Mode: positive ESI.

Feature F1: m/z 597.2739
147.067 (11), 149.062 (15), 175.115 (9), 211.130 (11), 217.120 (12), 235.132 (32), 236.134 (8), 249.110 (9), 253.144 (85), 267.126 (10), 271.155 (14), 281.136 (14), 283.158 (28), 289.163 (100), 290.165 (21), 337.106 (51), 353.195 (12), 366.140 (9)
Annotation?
Best ion formula, uncertain: C26H45O15+. A better scan would help confirm this. Retention 2.7 min.
Fragment ions: 235.132 C14H19O3+; 253.144 C14H21O4+; 289.163 C14H25O6+; 353.195 C19H29O6+
Possible structures for C26H44O15 [M+H]+ (probability): CC(CC=CCC(C)C(CC(=O)O)OC1OC(COC2OC(C)C(O)C(O)C2O)C(O)C(O)C1O)C(O)CC(=O)O (0.28); not listed (0.72)

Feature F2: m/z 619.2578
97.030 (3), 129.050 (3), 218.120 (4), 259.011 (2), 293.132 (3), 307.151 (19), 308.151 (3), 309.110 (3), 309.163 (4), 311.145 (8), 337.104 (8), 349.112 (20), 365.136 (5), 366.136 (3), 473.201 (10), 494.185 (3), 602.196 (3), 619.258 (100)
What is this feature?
Ion C26H44NaO15+, likely [M+Na]+ of C26H44O15; structure open. This ion alone may not settle the call. Retention 2.7 min.
Fragment ions: 293.132 C23H17+; 307.151 C15H24NaO5+; 309.163 C24H21+; 311.145 C14H24NaO6+; 349.112 C14H21O10+; 473.201 C22H33O11+; 619.258 C26H44NaO15+ precursor

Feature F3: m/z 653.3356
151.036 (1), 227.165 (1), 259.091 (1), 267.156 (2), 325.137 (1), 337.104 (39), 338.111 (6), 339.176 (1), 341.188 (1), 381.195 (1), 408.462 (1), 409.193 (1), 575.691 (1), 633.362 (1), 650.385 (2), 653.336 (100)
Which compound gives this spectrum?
Best ion formula, uncertain: C28H54NaO15+. This ion alone may not settle the call. Retention 2.8 min.
Fragment ions: 267.156 C13H24NaO4+; 653.336 C28H54NaO15+ precursor

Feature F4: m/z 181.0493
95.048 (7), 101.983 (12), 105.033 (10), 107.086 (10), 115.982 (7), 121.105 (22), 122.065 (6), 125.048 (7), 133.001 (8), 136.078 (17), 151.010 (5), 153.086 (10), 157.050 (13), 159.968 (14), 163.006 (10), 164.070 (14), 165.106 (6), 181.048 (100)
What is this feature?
Best ion formula, uncertain: C9H9O4+. A better scan would help confirm this. Retention 2.6 min.

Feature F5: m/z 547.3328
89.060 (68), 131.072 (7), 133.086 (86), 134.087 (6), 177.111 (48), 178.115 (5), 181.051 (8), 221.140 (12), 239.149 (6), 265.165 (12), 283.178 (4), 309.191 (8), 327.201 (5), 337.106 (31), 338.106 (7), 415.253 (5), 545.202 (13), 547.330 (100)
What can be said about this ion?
Tentatively dodecaethylene glycol, OCCOCCOCCOCCOCCOCCOCCOCCOCCOCCOCCOCCO (C24H50O13, [M+H]+). Likely class: Organooxygen compounds. Retention 2.7 min.
Fragment ions: 89.060 C4H9O2+; 133.086 C6H13O3+; 177.111 C8H17O4+; 239.149 C10H23O6+; 265.165 C12H25O6+; 309.191 C14H29O7+; 327.201 C14H31O8+; 415.253 C18H39O10+; 547.330 C24H51O13+ precursor
Possible structures for C24H50O13 [M+H]+ (probability): dodecaethylene glycol, OCCOCCOCCOCCOCCOCCOCCOCCOCCOCCOCCOCCO (0.68); not listed (0.32)

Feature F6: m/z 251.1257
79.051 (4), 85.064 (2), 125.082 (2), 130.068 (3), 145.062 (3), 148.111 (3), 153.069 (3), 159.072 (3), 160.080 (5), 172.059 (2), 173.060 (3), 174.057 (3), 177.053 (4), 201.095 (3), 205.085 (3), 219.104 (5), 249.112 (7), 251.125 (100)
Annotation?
Best ion formula, uncertain: C12H20NaO4+. Retention 2.7 min.

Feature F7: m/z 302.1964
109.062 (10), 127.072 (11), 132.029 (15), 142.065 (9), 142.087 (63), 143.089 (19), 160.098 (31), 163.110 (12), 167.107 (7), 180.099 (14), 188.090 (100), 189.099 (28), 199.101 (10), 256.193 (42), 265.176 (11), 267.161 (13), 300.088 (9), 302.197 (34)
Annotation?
Best ion formula, uncertain: C15H28NO5+. Retention 2.8 min.
Fragment ions: 132.029 C4H6NO4+; 142.065 C10H8N+; 142.087 C7H12NO2+; 167.107 C10H15O2+; 188.090 C8H14NO4+; 302.197 C15H28NO5+ precursor

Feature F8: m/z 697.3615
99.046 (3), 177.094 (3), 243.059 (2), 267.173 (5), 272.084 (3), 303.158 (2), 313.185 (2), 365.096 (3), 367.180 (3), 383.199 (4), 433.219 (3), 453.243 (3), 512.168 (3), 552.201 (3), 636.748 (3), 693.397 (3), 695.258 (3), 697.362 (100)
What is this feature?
Composition C30H58NaO16+; not identified further. This ion alone may not settle the call. Retention 2.9 min.

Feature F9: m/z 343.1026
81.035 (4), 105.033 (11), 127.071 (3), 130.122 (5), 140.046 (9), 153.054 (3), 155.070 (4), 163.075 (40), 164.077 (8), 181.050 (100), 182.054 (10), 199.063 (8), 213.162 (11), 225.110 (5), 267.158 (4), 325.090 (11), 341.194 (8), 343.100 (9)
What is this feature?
Best ion formula, uncertain: C15H19O9+. A better scan would help confirm this. Retention 2.7 min.

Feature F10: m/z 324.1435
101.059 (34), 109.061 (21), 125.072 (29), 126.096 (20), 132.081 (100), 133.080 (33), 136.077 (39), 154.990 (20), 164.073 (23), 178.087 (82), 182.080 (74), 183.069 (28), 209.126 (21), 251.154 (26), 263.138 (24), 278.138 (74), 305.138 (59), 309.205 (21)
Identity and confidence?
Best ion formula, uncertain: C16H22NO6+. Retention 2.7 min.

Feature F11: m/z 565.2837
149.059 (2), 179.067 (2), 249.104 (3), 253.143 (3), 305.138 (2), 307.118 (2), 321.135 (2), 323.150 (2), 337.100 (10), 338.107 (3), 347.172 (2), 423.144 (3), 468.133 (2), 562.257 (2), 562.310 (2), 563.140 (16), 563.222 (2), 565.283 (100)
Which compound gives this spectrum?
Best ion formula, uncertain: C24H46NaO13+. This ion alone may not settle the call. Retention 2.6 min.

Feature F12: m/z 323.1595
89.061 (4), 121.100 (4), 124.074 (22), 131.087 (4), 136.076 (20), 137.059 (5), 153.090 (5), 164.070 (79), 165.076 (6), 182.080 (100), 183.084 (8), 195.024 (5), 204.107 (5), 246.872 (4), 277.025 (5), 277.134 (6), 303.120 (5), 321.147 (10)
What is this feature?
Ion C16H23N2O5+, likely [M+H]+ of C16H22N2O5; structure open. A better scan would help confirm this. Retention 2.6 min.
Fragment ions: 121.100 C9H13+; 136.076 C8H10NO+; 137.059 C8H9O2+; 153.090 C9H13O2+; 164.070 C9H10NO2+; 165.076 C6H13O5+; 182.080 C9H12NO3+

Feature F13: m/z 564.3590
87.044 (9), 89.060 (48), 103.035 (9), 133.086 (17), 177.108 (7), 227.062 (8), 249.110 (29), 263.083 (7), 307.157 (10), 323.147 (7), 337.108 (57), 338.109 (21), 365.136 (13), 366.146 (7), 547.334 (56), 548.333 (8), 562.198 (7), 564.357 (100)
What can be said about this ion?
Best ion formula, uncertain: C24H54NO13+. Retention 2.7 min.

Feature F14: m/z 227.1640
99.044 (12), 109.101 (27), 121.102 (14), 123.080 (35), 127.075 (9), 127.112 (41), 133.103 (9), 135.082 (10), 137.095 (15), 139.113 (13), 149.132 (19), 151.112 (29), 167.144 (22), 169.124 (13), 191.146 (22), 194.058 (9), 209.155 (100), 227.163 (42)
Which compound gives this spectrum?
Ion C13H23O3+, likely [M+H]+ of C13H22O3; structure open. A better scan would help confirm this. Retention 2.8 min.
Fragment ions: 99.044 C5H7O2+; 109.101 C8H13+; 121.102 C9H13+; 123.080 C8H11O+; 127.075 C7H11O2+; 127.112 C8H15O+; 137.095 C9H13O+; 149.132 C11H17+; 151.112 C10H15O+; 227.163 C13H23O3+ precursor

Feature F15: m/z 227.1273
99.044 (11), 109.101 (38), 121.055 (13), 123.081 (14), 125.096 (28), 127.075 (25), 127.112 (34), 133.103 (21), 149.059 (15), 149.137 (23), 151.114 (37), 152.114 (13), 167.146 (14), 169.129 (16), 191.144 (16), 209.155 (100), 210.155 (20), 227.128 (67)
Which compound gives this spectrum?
Best ion formula, uncertain: C12H19O4+. Retention 2.9 min.

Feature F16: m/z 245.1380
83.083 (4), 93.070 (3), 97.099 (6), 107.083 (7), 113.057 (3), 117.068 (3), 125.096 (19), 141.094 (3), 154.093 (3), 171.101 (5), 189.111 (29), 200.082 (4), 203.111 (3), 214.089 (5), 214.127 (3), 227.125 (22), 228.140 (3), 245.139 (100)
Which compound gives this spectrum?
Composition C12H21O5+; not identified further. Retention 2.9 min.

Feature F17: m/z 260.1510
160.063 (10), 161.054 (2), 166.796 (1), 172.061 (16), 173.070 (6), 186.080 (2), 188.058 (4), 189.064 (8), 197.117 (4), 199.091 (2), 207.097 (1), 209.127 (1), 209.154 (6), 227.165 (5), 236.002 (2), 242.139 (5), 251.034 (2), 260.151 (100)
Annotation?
[M+H]+ of C13H17N5O; probably 1,N6-Hydroxy-epoxyoctenal-adenine, CCCCCC(O)c1cnc2c3[nH]cnc3ncn12 or a near isomer. Likely class: Imidazopyrimidines. Retention 2.8 min.
Fragment ions: 160.063 C9H8N2O+•; 172.061 C8H6N5+; 173.070 C10H9N2O+; 189.064 C8H7N5O+•; 242.139 C13H16N5+; 260.151 C13H18N5O+ precursor
Possible structures for C13H17N5O [M+H]+ (probability): 1,N6-Hydroxy-epoxyoctenal-adenine, CCCCCC(O)c1cnc2c3[nH]cnc3ncn12 (0.45); not listed (0.55)

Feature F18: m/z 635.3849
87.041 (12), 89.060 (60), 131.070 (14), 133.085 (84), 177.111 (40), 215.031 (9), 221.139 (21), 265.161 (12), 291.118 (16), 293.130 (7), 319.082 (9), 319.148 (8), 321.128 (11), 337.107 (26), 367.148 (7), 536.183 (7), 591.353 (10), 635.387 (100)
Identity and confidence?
[M+H]+ of C28H58O15, probably HO-PEG14-OH, OCCOCCOCCOCCOCCOCCOCCOCCOCCOCCOCCOCCOCCOCCO. Likely class: Organooxygen compounds. Retention 2.9 min.
Fragment ions: 89.060 C4H9O2+ from *CCOCCO; 131.070 C6H11O3+; 133.085 C6H13O3+ from *CCOCCOCCO; 177.111 C8H17O4+ from *CCOCCOCCOCCO; 221.139 C10H21O5+ from *CCOCCOCCOCCOCCO; 635.387 C28H59O15+ precursor
Possible structures for C28H58O15 [M+H]+ (probability): HO-PEG14-OH, OCCOCCOCCOCCOCCOCCOCCOCCOCCOCCOCCOCCOCCOCCO (0.74); not listed (0.26)

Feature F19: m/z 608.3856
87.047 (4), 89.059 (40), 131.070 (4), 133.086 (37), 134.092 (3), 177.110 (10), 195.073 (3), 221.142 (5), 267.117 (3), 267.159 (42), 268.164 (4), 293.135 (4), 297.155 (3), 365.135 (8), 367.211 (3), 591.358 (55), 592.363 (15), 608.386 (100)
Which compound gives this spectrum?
Tentatively HO-PEG13-OH, OCCOCCOCCOCCOCCOCCOCCOCCOCCOCCOCCOCCOCCO (C26H54O14, [M+NH4]+). Likely class: Organooxygen compounds. Retention 2.8 min.
Fragment ions: 89.059 C4H9O2+; 131.070 C6H11O3+; 133.086 C6H13O3+; 267.117 C21H15+; 267.159 C15H23O4+; 591.358 C26H55O14+; 608.386 C26H58NO14+ precursor
Possible structures for C26H54O14 [M+NH4]+ (probability): HO-PEG13-OH, OCCOCCOCCOCCOCCOCCOCCOCCOCCOCCOCCOCCOCCO (0.70); not listed (0.30)

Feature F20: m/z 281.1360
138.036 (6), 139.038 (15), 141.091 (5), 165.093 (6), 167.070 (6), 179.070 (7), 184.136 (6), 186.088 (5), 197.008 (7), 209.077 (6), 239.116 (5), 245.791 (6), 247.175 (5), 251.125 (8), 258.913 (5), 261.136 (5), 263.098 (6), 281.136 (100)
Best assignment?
Mass differences fit CH2O to 251.125. Small ions: 141.091 C8H13O2+. Formula: undetermined. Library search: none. Retention 2.6 min.

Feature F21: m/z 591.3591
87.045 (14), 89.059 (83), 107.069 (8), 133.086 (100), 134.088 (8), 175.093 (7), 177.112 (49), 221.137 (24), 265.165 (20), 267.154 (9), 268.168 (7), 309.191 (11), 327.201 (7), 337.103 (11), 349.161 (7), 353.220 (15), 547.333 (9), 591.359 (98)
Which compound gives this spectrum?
[M+H]+ of C26H54O14, probably HO-PEG13-OH, OCCOCCOCCOCCOCCOCCOCCOCCOCCOCCOCCOCCOCCO. Likely class: Organooxygen compounds. Retention 2.8 min.
Fragment ions: 87.045 C4H7O2+; 89.059 C4H9O2+ from *CCOCCO; 133.086 C6H13O3+ from *CCOCCOCCO; 177.112 C8H17O4+ from *CCOCCOCCOCCO; 221.137 C10H21O5+ from *CCOCCOCCOCCOCCO; 265.165 C12H25O6+ from *CCOCCOCCOCCOCCOCCO; 309.191 C14H29O7+ from *CCOCCOCCOCCOCCOCCOCCO; 327.201 C14H31O8+ from *OCCOCCOCCOCCOCCOCCOCCO; 547.333 C24H51O13+; 591.359 C26H55O14+ precursor
Possible structures for C26H54O14 [M+H]+ (probability): HO-PEG13-OH, OCCOCCOCCOCCOCCOCCOCCOCCOCCOCCOCCOCCOCCO (0.89); not listed (0.11)

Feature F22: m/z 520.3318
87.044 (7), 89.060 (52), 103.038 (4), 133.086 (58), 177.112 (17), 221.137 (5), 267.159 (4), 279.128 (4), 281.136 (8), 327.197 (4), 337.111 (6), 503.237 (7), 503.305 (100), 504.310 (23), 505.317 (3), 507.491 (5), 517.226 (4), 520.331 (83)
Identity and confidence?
[M+NH4]+ of C22H46O12, probably undecaethylene glycol, OCCOCCOCCOCCOCCOCCOCCOCCOCCOCCOCCO. Likely class: Organooxygen compounds. Retention 2.6 min.
Fragment ions: 87.044 C4H7O2+; 89.060 C4H9O2+ from *CCOCCO; 133.086 C6H13O3+ from *CCOCCOCCO; 177.112 C8H17O4+ from *CCOCCOCCOCCO; 221.137 C10H21O5+ from *CCOCCOCCOCCOCCO; 503.305 C22H47O12+; 520.331 C22H50NO12+ precursor
Possible structures for C22H46O12 [M+NH4]+ (probability): undecaethylene glycol, OCCOCCOCCOCCOCCOCCOCCOCCOCCOCCOCCO (0.83); not listed (0.17)

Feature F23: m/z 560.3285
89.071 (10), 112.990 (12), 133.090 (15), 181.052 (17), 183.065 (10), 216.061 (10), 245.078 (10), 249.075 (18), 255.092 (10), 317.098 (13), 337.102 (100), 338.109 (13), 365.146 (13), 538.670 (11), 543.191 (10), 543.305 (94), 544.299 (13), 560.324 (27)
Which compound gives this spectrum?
Composition C24H50NO13+; not identified further. A better scan would help confirm this. Retention 2.6 min.

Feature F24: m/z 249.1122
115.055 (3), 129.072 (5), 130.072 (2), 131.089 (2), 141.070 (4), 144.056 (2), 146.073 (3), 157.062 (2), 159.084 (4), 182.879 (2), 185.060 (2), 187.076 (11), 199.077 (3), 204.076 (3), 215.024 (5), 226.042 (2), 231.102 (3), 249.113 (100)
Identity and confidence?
Best ion formula, uncertain: C14H17O4+. Retention 2.7 min.

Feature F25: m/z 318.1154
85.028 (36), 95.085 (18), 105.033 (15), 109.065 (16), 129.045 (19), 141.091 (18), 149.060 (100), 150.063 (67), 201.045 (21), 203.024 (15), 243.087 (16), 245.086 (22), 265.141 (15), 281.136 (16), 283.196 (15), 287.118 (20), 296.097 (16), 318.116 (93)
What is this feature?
Small ions: 141.091 C8H13O2+, 109.065 C7H9O+, 95.085 C7H11+, 85.028 C4H5O2+. Formula: undetermined. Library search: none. Retention 2.7 min.

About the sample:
Sample origin: Homo sapiens
MS platform: maXis
Sample metadata: material: feces
Dataset: Danone fermentation study
